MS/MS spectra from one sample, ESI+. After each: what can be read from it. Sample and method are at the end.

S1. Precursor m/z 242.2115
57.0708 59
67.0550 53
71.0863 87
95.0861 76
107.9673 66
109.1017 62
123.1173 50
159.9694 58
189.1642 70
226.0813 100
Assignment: Composition C14H28NO2+; not identified further. Eluted at 4.5 min.
Peak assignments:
- 189.1642 C14H21+
- 123.1173 C9H15+
- 109.1017 C8H13+
- 95.0861 C7H11+
- 71.0863 C5H11+
- 67.0550 C5H7+
- 57.0708 C4H9+

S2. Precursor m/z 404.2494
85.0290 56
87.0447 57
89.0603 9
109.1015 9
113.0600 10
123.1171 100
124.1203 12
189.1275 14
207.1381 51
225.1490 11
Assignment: Fragments with one fitting formula: 123.1171 C9H15+, 113.0600 C6H9O2+, 109.1015 C8H13+, 89.0603 C4H9O2+, 87.0447 C4H7O2+, 85.0290 C4H5O2+. Eluted at 2.3 min.

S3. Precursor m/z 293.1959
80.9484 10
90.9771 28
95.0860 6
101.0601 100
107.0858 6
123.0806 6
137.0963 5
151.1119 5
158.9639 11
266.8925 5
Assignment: Likely formula C14H28O6 ([M+H]+, ion C14H29O6+). Eluted at 3.4 min.
Peak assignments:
- 151.1119 C10H15O+
- 137.0963 C9H13O+
- 123.0806 C8H11O+
- 107.0858 C8H11+
- 101.0601 C5H9O2+
- 95.0860 C7H11+

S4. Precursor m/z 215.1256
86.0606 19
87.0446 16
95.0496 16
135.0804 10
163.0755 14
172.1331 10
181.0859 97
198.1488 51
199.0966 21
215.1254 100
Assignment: Composition C9H20NaO4+; not identified further. This ion alone may not settle the call. Some main peaks are unassigned, so the spectrum may be mixed. Eluted at 2.2 min.

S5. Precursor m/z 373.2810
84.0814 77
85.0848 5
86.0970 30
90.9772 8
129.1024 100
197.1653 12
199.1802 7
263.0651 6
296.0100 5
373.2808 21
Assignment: Tentatively Leu-Lys-Leu, CC(C)CC(N)C(=O)NC(CCCCN)C(=O)NC(CC(C)C)C(=O)O or a related isomer (C18H36N4O4, [M+H]+). Likely class: Polypeptides. Eluted at 2.0 min.
Peak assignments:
- 373.2808 C18H37N4O4+ precursor
- 199.1802 C11H23N2O+
- 197.1653 C11H21N2O+
- 129.1024 C6H13N2O+
- 86.0970 C5H12N+
- 84.0814 C5H10N+

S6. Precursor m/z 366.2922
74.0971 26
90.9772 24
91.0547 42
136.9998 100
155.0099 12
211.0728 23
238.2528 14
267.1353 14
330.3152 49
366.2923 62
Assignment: Mass differences fit HCl to 330.3152. Fragments with one fitting formula: 91.0547 C7H7+. Commonly read as 91.0547 (benzyl or tropylium), though other structures fit. Eluted at 5.3 min.

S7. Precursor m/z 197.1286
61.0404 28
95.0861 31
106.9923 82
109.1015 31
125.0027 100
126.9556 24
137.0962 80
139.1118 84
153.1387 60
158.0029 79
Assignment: Best ion formula, uncertain: C10H17N2O2+. Eluted at 3.1 min.

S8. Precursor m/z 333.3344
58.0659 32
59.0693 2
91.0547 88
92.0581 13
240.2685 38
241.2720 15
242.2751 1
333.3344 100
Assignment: [M]+ of C23H42N; probably Benzyl-dimethyl-tetradecylammonium, CCCCCCCCCCCCCC[N+](C)(C)Cc1ccccc1 or a near isomer. What was isolated is the M+1 isotope of that ion. Eluted at 5.6 min.

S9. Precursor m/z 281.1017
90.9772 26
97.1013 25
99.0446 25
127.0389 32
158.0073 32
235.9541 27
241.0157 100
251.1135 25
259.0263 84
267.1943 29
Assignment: Composition C14H17O6+; not identified further. This scan alone may not settle the call. Some main peaks are unassigned, so the spectrum may be mixed. Eluted at 2.3 min.

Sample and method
Source: Homo sapiens
MS platform: Q Exactive
Study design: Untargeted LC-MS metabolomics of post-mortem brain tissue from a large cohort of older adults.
Material: brain tissue
Dataset: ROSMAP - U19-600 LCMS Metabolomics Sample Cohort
Keywords: brain
Accession: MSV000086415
